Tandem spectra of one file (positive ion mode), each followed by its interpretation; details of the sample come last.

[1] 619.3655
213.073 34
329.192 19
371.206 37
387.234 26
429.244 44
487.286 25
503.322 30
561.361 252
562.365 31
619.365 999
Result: No confident formula. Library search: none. tR 15.2 min.

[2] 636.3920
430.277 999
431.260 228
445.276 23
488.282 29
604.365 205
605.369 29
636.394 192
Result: Neutral losses: CH4O to 604.365. No confident formula. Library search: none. tR 15.1 min.

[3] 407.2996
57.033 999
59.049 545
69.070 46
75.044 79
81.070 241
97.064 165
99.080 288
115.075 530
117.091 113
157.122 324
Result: [M+H]+ of C21H42O7; best candidate, uncertain: C=CCOCC(C)OCC(C)OCC(C)OCC(C)OCC(C)OCC(C)O. Likely class: Organooxygen compounds. (p = 0.55). tR 15.3 min.
Structure candidates for C21H42O7 [M+H]+, most likely first: C=CCOCC(C)OCC(C)OCC(C)OCC(C)OCC(C)OCC(C)O: 55% | something else: 45%
Annotated peaks: 157.122 = C9H17O2+ | 117.091 = C6H13O2+ | 115.075 = C6H11O2+ | 99.080 = C6H11O+ | 97.064 = C6H9O+ | 81.070 = C6H9+ | 75.044 = C3H7O2+ | 69.070 = C5H9+ | 59.049 = C3H7O+ | 57.033 = C3H5O+

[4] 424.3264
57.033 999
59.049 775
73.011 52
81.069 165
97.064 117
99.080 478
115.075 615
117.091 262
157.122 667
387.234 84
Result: [M+NH4]+ of C21H42O7; best candidate, uncertain: C=CCOCC(C)OCC(C)OCC(C)OCC(C)OCC(C)OCC(C)O. Likely class: Organooxygen compounds. (p = 0.62). tR 15.4 min.
Structure candidates for C21H42O7 [M+NH4]+, most likely first: C=CCOCC(C)OCC(C)OCC(C)OCC(C)OCC(C)OCC(C)O: 62% | C=CCOC(C)COC(C)COC(C)COC(C)COC(C)COC(C)CO (in silico): 3% | something else: 35%
Annotated peaks: 157.122 = C9H17O2+ | 117.091 = C6H13O2+ | 115.075 = C6H11O2+ | 99.080 = C6H11O+ | 97.064 = C6H9O+ | 81.069 = C6H9+ | 59.049 = C3H7O+ | 57.033 = C3H5O+

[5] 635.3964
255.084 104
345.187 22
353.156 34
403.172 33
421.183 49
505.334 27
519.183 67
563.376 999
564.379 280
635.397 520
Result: Likely formula C30H60O12 ([M+Na]+, ion C30H60NaO12+). This scan alone may not settle the call. (p = 0.89). tR 15.5 min.
Annotated peaks: 635.397 = C30H60NaO12+ precursor | 563.376 = C27H56NaO10+ (loss of C3H4O2)

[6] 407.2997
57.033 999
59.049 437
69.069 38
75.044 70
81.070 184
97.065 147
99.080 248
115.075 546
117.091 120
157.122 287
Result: [M+H]+ of C21H42O7; best candidate, uncertain: C=CCOCC(C)OCC(C)OCC(C)OCC(C)OCC(C)OCC(C)O. Likely class: Organooxygen compounds. (p = 0.55). tR 15.2 min.
Structure candidates for C21H42O7 [M+H]+, most likely first: C=CCOCC(C)OCC(C)OCC(C)OCC(C)OCC(C)OCC(C)O: 55% | something else: 45%
Annotated peaks: 157.122 = C9H17O2+ | 117.091 = C6H13O2+ | 115.075 = C6H11O2+ | 99.080 = C6H11O+ | 97.065 = C6H9O+ | 81.070 = C6H9+ | 75.044 = C3H7O2+ | 59.049 = C3H7O+ | 57.033 = C3H5O+

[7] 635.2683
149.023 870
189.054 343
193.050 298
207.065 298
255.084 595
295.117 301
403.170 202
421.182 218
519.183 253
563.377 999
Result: Ion formula C32H43O13+; adduct and structure open. Another ion of the same compound would help confirm this. tR 15.4 min.

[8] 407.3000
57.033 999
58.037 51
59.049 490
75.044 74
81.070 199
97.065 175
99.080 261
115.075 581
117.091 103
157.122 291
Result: [M+H]+ of C21H42O7; best candidate, uncertain: C=CCOCC(C)OCC(C)OCC(C)OCC(C)OCC(C)OCC(C)O. Likely class: Organooxygen compounds. (p = 0.55). tR 15.2 min.
Structure candidates for C21H42O7 [M+H]+, most likely first: C=CCOCC(C)OCC(C)OCC(C)OCC(C)OCC(C)OCC(C)O: 55% | something else: 45%
Annotated peaks: 157.122 = C9H17O2+ | 117.091 = C6H13O2+ | 115.075 = C6H11O2+ | 99.080 = C6H11O+ | 97.065 = C6H9O+ | 81.070 = C6H9+ | 75.044 = C3H7O2+ | 59.049 = C3H7O+ | 57.033 = C3H5O+

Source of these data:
Source given for the study: environmental samples
Acquired on: Q Exactive
Preparation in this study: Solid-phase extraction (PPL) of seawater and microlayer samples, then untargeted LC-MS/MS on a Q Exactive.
Run details: extract: solid-phase extraction (PPL); setting: seaspray mesocosm; material: filter
Study: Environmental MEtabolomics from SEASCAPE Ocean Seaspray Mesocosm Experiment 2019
